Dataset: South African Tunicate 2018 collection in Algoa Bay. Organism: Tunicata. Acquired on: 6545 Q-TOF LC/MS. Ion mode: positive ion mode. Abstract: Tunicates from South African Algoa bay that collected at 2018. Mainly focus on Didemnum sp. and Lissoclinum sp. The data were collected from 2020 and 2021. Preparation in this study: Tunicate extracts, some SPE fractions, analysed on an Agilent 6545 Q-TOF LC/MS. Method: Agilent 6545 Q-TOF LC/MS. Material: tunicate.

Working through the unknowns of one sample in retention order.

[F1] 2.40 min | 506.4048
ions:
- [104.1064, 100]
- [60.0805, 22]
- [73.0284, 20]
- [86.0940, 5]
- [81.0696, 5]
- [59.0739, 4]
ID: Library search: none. Candidate ion formulas, none certain: C27H56NO7+, score 0.74. Under C27H56NO7+: peaks explained: 81.0696 C6H9+, 73.0284 C3H5O2+.

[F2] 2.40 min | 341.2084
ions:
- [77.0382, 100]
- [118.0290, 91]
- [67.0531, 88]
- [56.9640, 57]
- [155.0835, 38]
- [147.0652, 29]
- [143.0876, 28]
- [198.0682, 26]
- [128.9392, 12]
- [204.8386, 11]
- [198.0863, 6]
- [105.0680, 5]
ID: Ion formula probably C20H30NaO3+. A better scan would help confirm this. Some main peaks are unassigned, so the spectrum may be mixed.

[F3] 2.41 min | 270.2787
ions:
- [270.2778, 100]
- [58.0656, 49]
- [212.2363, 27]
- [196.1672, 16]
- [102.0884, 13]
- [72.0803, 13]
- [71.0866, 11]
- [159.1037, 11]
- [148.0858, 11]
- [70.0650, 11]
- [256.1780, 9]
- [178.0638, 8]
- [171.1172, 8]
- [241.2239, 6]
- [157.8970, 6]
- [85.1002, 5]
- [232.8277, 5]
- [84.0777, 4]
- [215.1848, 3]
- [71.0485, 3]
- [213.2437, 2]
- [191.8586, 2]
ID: Ion formula probably C17H36NO+. (p = 0.87).
Peaks: 58.0656: C3H8N+ | 70.0650: C4H8N+ | 71.0485: C4H7O+ | 72.0803: C4H10N+ | 85.1002: C6H13+ | 212.2363: C14H30N+ | 270.2778: C17H36NO+ precursor

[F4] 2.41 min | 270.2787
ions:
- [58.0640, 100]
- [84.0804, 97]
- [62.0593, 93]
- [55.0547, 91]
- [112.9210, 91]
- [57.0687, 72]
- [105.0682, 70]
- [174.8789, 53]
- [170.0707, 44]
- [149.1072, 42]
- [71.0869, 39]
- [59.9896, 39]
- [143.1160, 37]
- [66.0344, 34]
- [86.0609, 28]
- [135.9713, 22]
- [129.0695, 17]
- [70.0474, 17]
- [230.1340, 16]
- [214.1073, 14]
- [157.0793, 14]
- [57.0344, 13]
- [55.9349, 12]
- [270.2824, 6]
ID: Ion formula probably C17H36NO+.

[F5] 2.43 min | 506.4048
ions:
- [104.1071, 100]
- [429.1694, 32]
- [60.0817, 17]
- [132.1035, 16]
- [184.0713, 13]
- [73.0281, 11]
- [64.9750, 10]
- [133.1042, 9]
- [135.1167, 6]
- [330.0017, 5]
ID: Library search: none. No confident formula. By mass alone: 135.1167 C10H15+, 104.1071 C5H14NO+, 73.0281 C3H5O2+. Commonly read as 104.1071 (choline), though other structures fit.

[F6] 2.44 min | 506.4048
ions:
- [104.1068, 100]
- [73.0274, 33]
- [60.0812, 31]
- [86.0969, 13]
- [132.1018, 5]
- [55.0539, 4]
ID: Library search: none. No confident formula. By mass alone: 104.1068 C5H14NO+, 86.0969 C5H12N+, 60.0812 C3H10N+. Commonly read as 104.1068 (choline), though other structures fit.

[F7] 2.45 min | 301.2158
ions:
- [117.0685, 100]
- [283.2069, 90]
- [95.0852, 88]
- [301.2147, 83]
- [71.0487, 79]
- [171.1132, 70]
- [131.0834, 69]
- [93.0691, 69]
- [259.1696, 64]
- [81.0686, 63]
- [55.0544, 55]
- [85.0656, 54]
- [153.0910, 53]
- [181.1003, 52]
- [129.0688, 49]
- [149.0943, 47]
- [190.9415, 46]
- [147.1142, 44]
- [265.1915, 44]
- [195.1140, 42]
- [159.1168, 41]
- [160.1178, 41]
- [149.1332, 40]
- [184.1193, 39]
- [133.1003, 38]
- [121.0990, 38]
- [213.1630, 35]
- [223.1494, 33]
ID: The ion is C20H29O2+.

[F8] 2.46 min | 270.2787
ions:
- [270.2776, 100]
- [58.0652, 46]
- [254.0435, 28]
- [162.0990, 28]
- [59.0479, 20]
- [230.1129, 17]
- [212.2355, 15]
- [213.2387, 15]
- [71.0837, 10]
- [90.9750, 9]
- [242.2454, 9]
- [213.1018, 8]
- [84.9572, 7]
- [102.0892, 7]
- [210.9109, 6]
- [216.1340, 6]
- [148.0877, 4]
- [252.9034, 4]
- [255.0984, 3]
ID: Ion formula probably C17H36NO+. A better scan would help confirm this.
